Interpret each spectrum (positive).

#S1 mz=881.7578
67.0550,"5" C5H7+
69.0707,"6" C5H9+
71.0863,"4" C5H11+
79.0551,"2" C6H7+
81.0706,"10" C6H9+
83.0864,"8" C6H11+
85.1018,"2" C6H13+
91.9331,"6"
93.0705,"3" C7H9+
95.0863,"10" C7H11+
97.1019,"4" C7H13+
97.9750,"4"
98.0859,"1"
107.0862,"1" C8H11+
109.1017,"4" C8H13+
111.1166,"1" C8H15+
121.1018,"3" C9H13+
123.1173,"1" C9H15+
135.1173,"2" C10H15+
137.1325,"1" C10H17+
577.5162,"6" C35H70NaO4+
578.5311,"1"
599.5013,"5" C37H68NaO4+
603.5328,"3" C37H72NaO4+
604.5368,"1"
625.5186,"5" C39H70NaO4+
626.5236,"1"
881.7589,"100" C55H102NaO6+ (precursor)
Best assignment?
Likely formula C55H102O6 ([M+Na]+, ion C55H102NaO6+). Class: Glycerolipids. Confidence 0.89. RT 1013 s.

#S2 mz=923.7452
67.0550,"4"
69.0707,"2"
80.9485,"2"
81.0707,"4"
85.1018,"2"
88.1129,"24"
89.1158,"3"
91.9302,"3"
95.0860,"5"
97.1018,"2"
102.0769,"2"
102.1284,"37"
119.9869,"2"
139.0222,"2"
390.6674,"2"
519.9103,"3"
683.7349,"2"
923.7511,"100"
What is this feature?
The ion is C57H104KO6+. Another ion of the same compound would help confirm this. RT 1014 s.

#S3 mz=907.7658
67.0549,"7" C5H7+
69.0706,"7" C5H9+
71.0861,"5" C5H11+
81.0705,"19" C6H9+
83.0862,"15" C6H11+
88.1125,"20" C5H14N+
91.9317,"13"
93.0705,"4" C7H9+
95.0860,"21" C7H11+
97.1017,"12" C7H13+
109.1016,"7" C8H13+
120.9727,"3"
121.1015,"4" C9H13+
135.1172,"4" C10H15+
189.9583,"3"
273.2900,"3" C16H37N2O+
326.0585,"3"
328.7507,"4"
365.3712,"3"
467.0125,"4"
530.0775,"4"
551.1360,"4"
603.5414,"4" C39H71O4+
604.5426,"4"
605.5439,"6" C38H71NO4+•
606.5540,"7" C38H72NO4+
607.5576,"13"
907.7738,"100" C54H103N2O8+ (precursor)
Which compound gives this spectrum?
Tentatively the lipid HexCer 48:4;O2 (C54H99NO8, [M+NH4]+). A better scan would help confirm this. Confidence 0.68. RT 1019 s.

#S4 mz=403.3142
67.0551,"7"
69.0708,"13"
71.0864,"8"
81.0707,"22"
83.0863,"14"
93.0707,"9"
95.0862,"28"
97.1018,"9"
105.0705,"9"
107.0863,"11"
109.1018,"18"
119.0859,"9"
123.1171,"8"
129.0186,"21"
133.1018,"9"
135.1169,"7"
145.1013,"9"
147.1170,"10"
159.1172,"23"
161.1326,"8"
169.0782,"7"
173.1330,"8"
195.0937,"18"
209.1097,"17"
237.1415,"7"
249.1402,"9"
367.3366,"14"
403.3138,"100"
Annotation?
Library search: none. No confident formula. By mass alone: 159.1172 C12H15+, 133.1018 C10H13+, 123.1171 C9H15+, 119.0859 C9H11+, 109.1018 C8H13+, 107.0863 C8H11+, 105.0705 C8H9+, 97.1018 C7H13+, 95.0862 C7H11+, 93.0707 C7H9+, 83.0863 C6H11+, 81.0707 C6H9+, 71.0864 C5H11+, 69.0708 C5H9+, 67.0551 C5H7+. RT 1019 s.

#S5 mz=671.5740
53.0500,"1"
67.0550,"1" C5H7+
69.0704,"1" C5H9+
75.8951,"1"
81.0706,"1" C6H9+
91.9303,"1"
95.0860,"3" C7H11+
105.0702,"1" C8H9+
107.0859,"1" C8H11+
109.1015,"3" C8H13+
121.1014,"1" C9H13+
133.1018,"1" C10H13+
135.1172,"1" C10H15+
147.1169,"4" C11H15+
151.1490,"1" C11H19+
159.1177,"1" C12H15+
161.1326,"3" C12H17+
201.1650,"1" C15H21+
303.2298,"13" C18H32NaO2+
303.2564,"1"
304.2337,"1"
306.6913,"1"
347.3615,"1"
367.3374,"4"
399.3618,"6"
655.6033,"1"
671.5750,"100" C45H76NaO2+ (precursor)
Which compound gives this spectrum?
Likely formula C45H76O2 ([M+Na]+, ion C45H76NaO2+). Class: Steroids and steroid derivatives. Confidence 0.90. RT 1023 s.

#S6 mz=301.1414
57.0707,"1" C4H9+
59.0611,"1"
71.0863,"1" C5H11+
81.0706,"1" C6H9+
83.0865,"1" C6H11+
89.0606,"1"
91.9277,"3"
91.9341,"3"
93.0578,"1"
95.0859,"2" C7H11+
97.1019,"1" C7H13+
101.0604,"1" C5H9O2+
102.0918,"1"
106.0659,"8"
107.0862,"1" C8H11+ loss of C8H11NaO4
109.1017,"1" C8H13+ loss of C8H9NaO4
119.0858,"1" C9H11+ loss of C7H11NaO4
123.1167,"2" C9H15+ loss of C7H7NaO4
133.0860,"1"
133.1018,"1" C10H13+ loss of C6H9NaO4
135.1168,"1" C10H15+ loss of C6H7NaO4
147.1167,"3" C11H15+ loss of C5H7NaO4
149.1320,"1"
189.1647,"3" C14H21+ loss of C2HNaO4
301.1419,"100" C16H22NaO4+ (precursor)
What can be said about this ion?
Ion formula probably C16H22NaO4+. A better scan would help confirm this. Confidence 0.74. RT 1024 s.

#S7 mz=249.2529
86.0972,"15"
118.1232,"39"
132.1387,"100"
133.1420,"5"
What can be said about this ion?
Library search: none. No confident formula. By mass alone: 132.1387 C7H18NO+, 118.1232 C6H16NO+. RT 1028 s.

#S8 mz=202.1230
174.0916,"44" C11H12NO+ loss of C2H4
175.0952,"3"
202.1230,"100" C13H16NO+ (precursor)
What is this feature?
[M+H]+ of C13H15NO; best candidate, uncertain: 6-ethoxy-2,4-dimethylquinoline, CCOc1ccc2nc(C)cc(C)c2c1. Confidence 0.66. RT 1030 s.
Ranked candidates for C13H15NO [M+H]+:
  6-ethoxy-2,4-dimethylquinoline, CCOc1ccc2nc(C)cc(C)c2c1, p=0.66
  other, p=0.34

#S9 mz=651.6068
57.0707,"24" C4H9+
67.0550,"15" C5H7+
69.0705,"29" C5H9+
71.0862,"14" C5H11+
81.0707,"81" C6H9+
83.0861,"24" C6H11+
88.1129,"22"
91.9322,"41"
93.0704,"25" C7H9+
95.0863,"100" C7H11+
97.1017,"31" C7H13+
102.1282,"8"
107.0861,"11" C8H11+
109.1020,"50" C8H13+
111.1171,"23" C8H15+
121.1013,"13" C9H13+
123.1173,"25" C9H15+
133.1019,"11" C10H13+
135.1170,"27" C10H15+
137.1324,"8" C10H17+
147.1170,"10" C11H15+
149.1327,"29" C11H17+
151.1482,"11" C11H19+
163.1475,"8"
205.1954,"8" C15H25+
371.3701,"10" C27H47+
640.9601,"9"
651.6083,"71" C45H79O2+ (precursor)
Best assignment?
Ion formula probably C45H79O2+. Confidence 0.50. RT 1030 s.
Ranked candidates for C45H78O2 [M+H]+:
  CCCCCC=CCC=CCCCCCCCC(=O)OCC(C)CCCC(C)C1CCC2C3CCC4CCCCC4(C)C3CCC12C, p=0.10
  CCCCCC=CCC=CCCCCCCCC(=O)OC1CCC2(C)C(CCC3C2CCC2(C)C(C(C)CCCC(C)C)CCC32)C1, p=0.06
  CC(C)CCCC(C)C1CCC2C3CCC4CC(CCCCCC=CCC=CCCCCCCCC(=O)O)CCC4(C)C3CCC12C (in silico), p=0.03
  other, p=0.81

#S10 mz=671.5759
57.0708,"2" C4H9+
59.0612,"1"
67.0549,"1" C5H7+
73.0293,"6" C3H5O2+
78.0563,"1"
81.0705,"6" C6H9+
83.0861,"2" C6H11+
85.1019,"2" C6H13+
89.0605,"6"
90.9773,"2"
91.9318,"2"
93.0711,"2" C7H9+
95.0861,"3" C7H11+
95.9576,"1"
97.1018,"2" C7H13+
105.0705,"2" C8H9+
107.0863,"1" C8H11+
109.1017,"6" C8H13+
119.0857,"2" C9H11+
133.0864,"2"
147.1174,"3" C11H15+
161.1342,"2" C12H17+
236.0241,"1"
303.2302,"13" C18H32NaO2+
369.3505,"2"
474.0380,"1"
476.4924,"2"
671.5759,"100" C45H76NaO2+ (precursor)
Best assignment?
Tentatively the lipid CE 18:2 (C45H76O2, [M+Na]+). Confidence 0.58. RT 1033 s.

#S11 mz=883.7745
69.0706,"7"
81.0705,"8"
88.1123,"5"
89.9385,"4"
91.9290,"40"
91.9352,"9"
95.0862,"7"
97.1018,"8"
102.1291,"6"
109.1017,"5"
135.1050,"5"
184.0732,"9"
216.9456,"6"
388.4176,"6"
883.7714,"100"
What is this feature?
The ion is C55H104NaO6+. Another ion of the same compound would help confirm this. RT 1033 s.

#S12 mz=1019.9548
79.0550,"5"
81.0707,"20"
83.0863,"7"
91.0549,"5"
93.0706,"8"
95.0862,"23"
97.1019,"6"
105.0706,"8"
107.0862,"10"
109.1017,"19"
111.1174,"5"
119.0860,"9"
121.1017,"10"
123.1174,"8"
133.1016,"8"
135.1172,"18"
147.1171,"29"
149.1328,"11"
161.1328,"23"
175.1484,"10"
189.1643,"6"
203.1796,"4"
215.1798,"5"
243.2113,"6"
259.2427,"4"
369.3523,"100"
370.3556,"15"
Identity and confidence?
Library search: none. No confident formula. By mass alone: 149.1328 C11H17+, 135.1172 C10H15+, 133.1016 C10H13+, 123.1174 C9H15+, 121.1017 C9H13+, 119.0860 C9H11+, 109.1017 C8H13+, 107.0862 C8H11+, 105.0706 C8H9+, 97.1019 C7H13+, 95.0862 C7H11+, 93.0706 C7H9+, 91.0549 C7H7+, 83.0863 C6H11+, 81.0707 C6H9+. RT 1036 s.

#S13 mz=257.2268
67.0551,"6" C5H7+ loss of C14H22
79.0548,"2" C6H7+ loss of C13H22
81.0707,"17" C6H9+ loss of C13H20
83.0861,"4" C6H11+ loss of C13H18
91.0551,"4" C7H7+ loss of C12H22
93.0705,"9" C7H9+ loss of C12H20
95.0862,"21" C7H11+ loss of C12H18
105.0705,"6" C8H9+ loss of C11H20
106.0657,"4"
107.0861,"9" C8H11+ loss of C11H18
107.9672,"4"
109.1017,"16" C8H13+ loss of C11H16
119.0860,"5" C9H11+ loss of C10H18
121.1015,"11" C9H13+ loss of C10H16
123.1177,"4" C9H15+ loss of C10H14
133.1015,"7" C10H13+ loss of C9H16
135.1171,"17" C10H15+ loss of C9H14
145.1013,"3" C11H13+ loss of C8H16
147.1171,"23" C11H15+ loss of C8H14
149.1326,"12" C11H17+ loss of C8H12
159.1173,"3" C12H15+ loss of C7H14
161.1328,"25" C12H17+ loss of C7H12
163.1480,"4" C12H19+ loss of C7H10
175.1485,"15" C13H19+ loss of C6H10
187.1483,"5" C14H19+ loss of C5H10
198.1857,"57"
201.1643,"9" C15H21+ loss of C4H8
257.2267,"100" C19H29+ (precursor)
What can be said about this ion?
The ion is C19H29+. Confidence 0.97. RT 1037 s.
Ranked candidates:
  CC12C=CCC1C1CC=C3CCCCC3(C)C1CC2 as [M+H]+, p=0.21
  Androstenol, CC12C=CCC1C1CCC3CC(O)CCC3(C)C1CC2 as [M+H-H2O]+, p=0.07
  Androstane-3,17-diol, CC12CCC3C(CCC4CC(O)CCC43C)C1CCC2O as [M+H-2H2O]+, p=0.06
  CC12CCCC=C1CCC1C2CCC2(C)C(O)CCC12 as [M+H-H2O]+, p=0.04
  other, p=0.62

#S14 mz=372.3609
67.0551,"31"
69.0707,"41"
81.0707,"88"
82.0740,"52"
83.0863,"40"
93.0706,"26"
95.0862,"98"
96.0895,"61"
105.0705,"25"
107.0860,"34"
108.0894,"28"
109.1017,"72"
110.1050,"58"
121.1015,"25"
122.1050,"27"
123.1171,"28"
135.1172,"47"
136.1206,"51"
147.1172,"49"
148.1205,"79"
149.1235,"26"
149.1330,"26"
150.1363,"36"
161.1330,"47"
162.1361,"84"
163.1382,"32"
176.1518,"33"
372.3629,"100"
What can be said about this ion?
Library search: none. No confident formula. By mass alone: 161.1330 C12H17+, 149.1330 C11H17+, 147.1172 C11H15+, 135.1172 C10H15+, 123.1171 C9H15+, 121.1015 C9H13+, 109.1017 C8H13+, 107.0860 C8H11+, 105.0705 C8H9+, 95.0862 C7H11+, 93.0706 C7H9+, 83.0863 C6H11+, 81.0707 C6H9+, 69.0707 C5H9+, 67.0551 C5H7+. RT 1037 s.

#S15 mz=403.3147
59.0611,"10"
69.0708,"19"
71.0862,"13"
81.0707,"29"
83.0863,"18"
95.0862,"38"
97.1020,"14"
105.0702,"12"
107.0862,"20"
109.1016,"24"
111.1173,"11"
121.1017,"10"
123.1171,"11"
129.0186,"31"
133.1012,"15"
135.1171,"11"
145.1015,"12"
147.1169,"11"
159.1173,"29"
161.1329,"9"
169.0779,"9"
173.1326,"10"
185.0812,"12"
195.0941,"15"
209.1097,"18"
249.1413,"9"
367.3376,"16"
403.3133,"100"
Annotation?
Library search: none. No confident formula. By mass alone: 159.1173 C12H15+, 123.1171 C9H15+, 121.1017 C9H13+, 111.1173 C8H15+, 109.1016 C8H13+, 107.0862 C8H11+, 105.0702 C8H9+, 97.1020 C7H13+, 95.0862 C7H11+, 83.0863 C6H11+, 81.0707 C6H9+, 71.0862 C5H11+, 69.0708 C5H9+, 59.0611 C2H7N2+. RT 1040 s.

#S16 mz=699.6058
51.0414,"4"
56.0649,"4"
57.0708,"4" C4H9+
60.0450,"8"
73.0292,"7" C3H5O2+
81.0708,"9" C6H9+
83.0864,"5" C6H11+
90.9775,"5"
91.9309,"24"
95.0862,"18" C7H11+
105.0705,"5" C8H9+
109.1015,"6" C8H13+
133.1015,"5" C10H13+
143.0164,"5"
159.1171,"10" C12H15+
163.1433,"4"
173.1328,"5" C13H17+
239.0966,"6"
367.3378,"26"
399.3628,"63"
508.8727,"5"
683.6385,"6"
693.2119,"5"
699.6057,"100" C47H80NaO2+ (precursor)
What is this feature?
Tentatively the lipid CE 20:2 (C47H80O2, [M+Na]+). Confidence 0.59. RT 1042 s.

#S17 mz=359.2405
57.0706,"7" C4H9+
59.0613,"1"
67.0549,"1" C5H7+
69.0706,"2" C5H9+
71.0863,"8" C5H11+
80.9487,"2"
81.0706,"4" C6H9+
83.0863,"2" C6H11+
85.1018,"2" C6H13+
90.9773,"1"
91.9268,"2"
91.9329,"6"
95.0860,"6" C7H11+
97.1016,"2" C7H13+
109.1019,"4" C8H13+
160.9236,"1"
267.2685,"2"
278.8592,"1"
341.3058,"11"
342.3072,"1"
359.2409,"100" C17H36NaO6+ (precursor)
Annotation?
Likely formula C17H36O6 ([M+Na]+, ion C17H36NaO6+). Class: Organooxygen compounds. Another ion of the same compound would help confirm this. Confidence 0.88. RT 1047 s.

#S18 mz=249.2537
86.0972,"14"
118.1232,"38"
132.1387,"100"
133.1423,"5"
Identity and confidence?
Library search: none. No confident formula. By mass alone: 132.1387 C7H18NO+, 118.1232 C6H16NO+. RT 1048 s.

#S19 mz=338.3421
55.0550,"15" C4H7+
57.0707,"28" C4H9+
59.0613,"67"
60.0817,"57" C3H10N+
67.0549,"14" C5H7+
69.0708,"43" C5H9+
71.0861,"22" C5H11+
81.0705,"23" C6H9+
83.0861,"36" C6H11+
86.0607,"6" C4H8NO+
91.9318,"38"
93.0702,"7" C7H9+
95.0860,"28" C7H11+
97.0654,"7" C6H9O+
97.1020,"40" C7H13+
100.0760,"5" C5H10NO+
102.1283,"6" C6H16N+
103.0758,"19"
109.1015,"9" C8H13+
111.0805,"6" C7H11O+
111.1170,"6" C8H15+
114.0916,"7" C6H12NO+
121.1016,"7" C9H13+
123.1176,"6" C9H15+
149.1326,"9" C11H17+ loss of C11H27NO
303.3040,"8"
321.3167,"22" C22H41O+ loss of NH3
338.3427,"100" C22H44NO+ (precursor)
Best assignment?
Likely formula C22H43NO ([M+H]+, ion C22H44NO+). Confidence 0.81. RT 1050 s.

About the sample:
Source: Homo sapiens
Instrument: Q-Exactive
Preparation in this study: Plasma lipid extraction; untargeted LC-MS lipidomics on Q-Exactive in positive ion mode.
Method: positive mode LC-MS, Q-Exactive
Clinical group: early-stage lung cancer
Material: plasma
Title: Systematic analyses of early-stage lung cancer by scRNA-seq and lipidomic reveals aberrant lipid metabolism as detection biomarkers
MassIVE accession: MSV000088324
